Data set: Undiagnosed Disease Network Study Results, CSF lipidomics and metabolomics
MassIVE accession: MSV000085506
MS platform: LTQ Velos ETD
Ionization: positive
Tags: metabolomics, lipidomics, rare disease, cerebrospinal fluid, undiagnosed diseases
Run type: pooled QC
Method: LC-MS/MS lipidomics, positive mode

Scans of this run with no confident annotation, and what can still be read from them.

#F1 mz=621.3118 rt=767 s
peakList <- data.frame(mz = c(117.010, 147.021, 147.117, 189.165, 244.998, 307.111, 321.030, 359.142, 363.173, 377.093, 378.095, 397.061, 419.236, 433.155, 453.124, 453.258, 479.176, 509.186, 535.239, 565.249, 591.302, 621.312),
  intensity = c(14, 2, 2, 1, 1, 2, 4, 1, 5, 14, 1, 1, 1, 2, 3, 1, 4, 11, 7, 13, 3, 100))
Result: Ion C33H51O7P2+, likely [M+H]+ of C33H50O7P2; structure open. This scan alone may not settle the call.
Structure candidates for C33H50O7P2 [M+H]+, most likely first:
CC(C)(C)c1ccc(OP2OCC3(CO2)COP(=O)(Oc2ccc(C(C)(C)C)cc2C(C)(C)C)OC3)c(C(C)(C)C)c1, p=0.29
CC(C)(C)c1ccc(OP2(=O)OCC3(CO2)COP(=O)(c2ccc(C(C)(C)C)cc2C(C)(C)C)OC3)c(C(C)(C)C)c1 (in silico), p=0.03
other, p=0.68

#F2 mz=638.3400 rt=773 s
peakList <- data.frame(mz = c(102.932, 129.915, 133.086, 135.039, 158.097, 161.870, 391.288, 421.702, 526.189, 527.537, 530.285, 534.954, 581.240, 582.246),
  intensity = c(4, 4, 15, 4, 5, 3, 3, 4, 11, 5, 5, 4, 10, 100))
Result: Fragments with one fitting formula: 158.097 C11H12N+, 133.086 C6H13O3+.

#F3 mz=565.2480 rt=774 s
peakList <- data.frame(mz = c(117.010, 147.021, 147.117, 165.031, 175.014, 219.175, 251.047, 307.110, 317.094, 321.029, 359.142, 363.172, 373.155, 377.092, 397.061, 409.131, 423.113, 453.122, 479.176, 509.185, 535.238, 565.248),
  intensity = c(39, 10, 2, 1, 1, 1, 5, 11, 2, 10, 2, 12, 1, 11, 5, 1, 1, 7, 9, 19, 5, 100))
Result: Ranked ion formulas (unconfirmed): C29H43O7P2+ 0.16. Losses from the precursor: CH2O to 535.238, C4H8 to 509.185. Fragments with one fitting formula: 147.117 C11H15+.

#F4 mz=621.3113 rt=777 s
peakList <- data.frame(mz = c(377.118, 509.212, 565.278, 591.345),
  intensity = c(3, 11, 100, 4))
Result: Composition C33H51O7P2+; not identified further. This scan alone may not settle the call. Some main peaks are unassigned, so the spectrum may be mixed.

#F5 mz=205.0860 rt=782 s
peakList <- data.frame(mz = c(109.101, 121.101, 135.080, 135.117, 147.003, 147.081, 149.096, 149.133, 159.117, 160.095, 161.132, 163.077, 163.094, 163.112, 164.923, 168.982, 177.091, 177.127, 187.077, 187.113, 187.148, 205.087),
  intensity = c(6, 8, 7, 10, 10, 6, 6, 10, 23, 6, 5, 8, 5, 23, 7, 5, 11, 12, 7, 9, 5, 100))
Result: Best ion formula, uncertain: C12H13O3+. This scan alone may not settle the call.

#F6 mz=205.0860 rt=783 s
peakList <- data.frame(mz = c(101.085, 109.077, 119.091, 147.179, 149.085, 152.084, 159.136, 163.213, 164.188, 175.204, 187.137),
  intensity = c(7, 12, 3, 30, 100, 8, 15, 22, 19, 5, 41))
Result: Composition C12H13O3+; not identified further. This scan alone may not settle the call. Some main peaks are unassigned, so the spectrum may be mixed.

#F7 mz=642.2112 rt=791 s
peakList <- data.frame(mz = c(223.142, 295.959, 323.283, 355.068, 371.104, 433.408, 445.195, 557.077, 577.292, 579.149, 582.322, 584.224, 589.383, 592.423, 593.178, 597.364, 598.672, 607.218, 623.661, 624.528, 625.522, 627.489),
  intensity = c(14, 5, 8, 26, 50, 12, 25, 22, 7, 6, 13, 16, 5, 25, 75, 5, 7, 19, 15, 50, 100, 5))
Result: Reads as siloxane background ion. This scan alone may not settle the call.

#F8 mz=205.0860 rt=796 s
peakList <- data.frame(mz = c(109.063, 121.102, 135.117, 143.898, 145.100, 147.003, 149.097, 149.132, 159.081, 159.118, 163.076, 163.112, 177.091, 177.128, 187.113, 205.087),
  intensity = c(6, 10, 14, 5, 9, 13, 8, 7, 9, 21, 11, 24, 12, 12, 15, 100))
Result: Best ion formula, uncertain: C12H13O3+. This scan alone may not settle the call.

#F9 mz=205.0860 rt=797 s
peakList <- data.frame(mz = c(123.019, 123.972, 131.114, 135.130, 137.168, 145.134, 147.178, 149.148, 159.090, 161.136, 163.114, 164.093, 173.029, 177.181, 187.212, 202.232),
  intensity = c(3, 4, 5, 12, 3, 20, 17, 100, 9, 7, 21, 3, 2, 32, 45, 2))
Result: Best ion formula, uncertain: C12H13O3+. This scan alone may not settle the call. Some main peaks are unassigned, so the spectrum may be mixed.

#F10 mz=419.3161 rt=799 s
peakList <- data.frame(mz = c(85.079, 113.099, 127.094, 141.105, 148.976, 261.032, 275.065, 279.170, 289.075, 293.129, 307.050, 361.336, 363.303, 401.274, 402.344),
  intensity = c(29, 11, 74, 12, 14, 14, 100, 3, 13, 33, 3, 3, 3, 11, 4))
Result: Composition C26H43O4+; not identified further. This scan alone may not settle the call. Some main peaks are unassigned, so the spectrum may be mixed.

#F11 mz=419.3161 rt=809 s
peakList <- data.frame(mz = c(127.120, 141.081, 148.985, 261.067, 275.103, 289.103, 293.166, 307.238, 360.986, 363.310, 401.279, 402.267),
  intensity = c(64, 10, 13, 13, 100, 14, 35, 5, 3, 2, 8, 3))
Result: Best ion formula, uncertain: C26H43O4+. This scan alone may not settle the call. Some main peaks are unassigned, so the spectrum may be mixed.

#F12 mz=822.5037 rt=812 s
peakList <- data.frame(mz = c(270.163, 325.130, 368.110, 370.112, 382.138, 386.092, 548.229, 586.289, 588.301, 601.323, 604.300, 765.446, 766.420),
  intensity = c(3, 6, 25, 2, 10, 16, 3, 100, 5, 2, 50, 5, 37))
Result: Ion C48H69N3NaO7+, likely [M+Na]+ of C48H69N3O7; structure open. This scan alone may not settle the call.
Structure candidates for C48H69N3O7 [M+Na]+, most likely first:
CC(C)(C)c1cc(Cn2c(=O)n(Cc3cc(C(C)(C)C)c(O)c(C(C)(C)C)c3)c(=O)n(Cc3cc(C(C)(C)C)c(O)c(C(C)(C)CO)c3)c2=O)cc(C(C)(C)C)c1O (in silico), p=0.05
CC(C)(C)c1cc(Cn2c(=O)n(Cc3cc(C(C)(C)C)c(O)c(C(C)(C)C)c3)c(=O)n(C(O)c3cc(C(C)(C)C)c(O)c(C(C)(C)C)c3)c2=O)cc(C(C)(C)C)c1O (in silico), p=0.03
CC(C)(C)c1cc(Cn2c(=O)n(Cc3cc(C(C)(C)C)c(O)c(C(C)(C)C)c3)c(=O)n(Cc3cc(C(C)(C)C)c(O)c(C(C)(C)C)c3O)c2=O)cc(C(C)(C)C)c1O (in silico), p=0.03
other, p=0.89

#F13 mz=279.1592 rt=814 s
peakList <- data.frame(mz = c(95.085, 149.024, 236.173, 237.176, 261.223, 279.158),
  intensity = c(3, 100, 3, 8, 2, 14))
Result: Ion C16H23O4+, likely [M+H]+ of C16H22O4; structure open. Class: Benzene and substituted derivatives. This scan alone may not settle the call.
Structure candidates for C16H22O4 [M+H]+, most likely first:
Dibutyl phthalate, CCCCOC(=O)c1ccccc1C(=O)OCCCC, p=0.19
Diisobutyl phthalate, CC(C)COC(=O)c1ccccc1C(=O)OCC(C)C, p=0.05
Octyl hydrogen phthalate, CCCCCCCCOC(=O)c1ccccc1C(=O)O, p=0.05
other, p=0.71

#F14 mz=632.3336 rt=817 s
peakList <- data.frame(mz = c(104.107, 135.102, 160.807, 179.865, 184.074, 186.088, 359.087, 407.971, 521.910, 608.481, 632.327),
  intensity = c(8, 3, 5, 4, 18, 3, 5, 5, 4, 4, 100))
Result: Fragments with one fitting formula: 135.102 C6H15O3+, 104.107 C5H14NO+.

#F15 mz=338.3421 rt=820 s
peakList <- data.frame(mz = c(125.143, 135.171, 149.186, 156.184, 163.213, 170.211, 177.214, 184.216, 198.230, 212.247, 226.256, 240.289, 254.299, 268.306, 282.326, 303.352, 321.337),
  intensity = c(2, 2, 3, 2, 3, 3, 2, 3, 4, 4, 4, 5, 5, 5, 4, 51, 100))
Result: Best ion formula, uncertain: C22H44NO+. This scan alone may not settle the call.
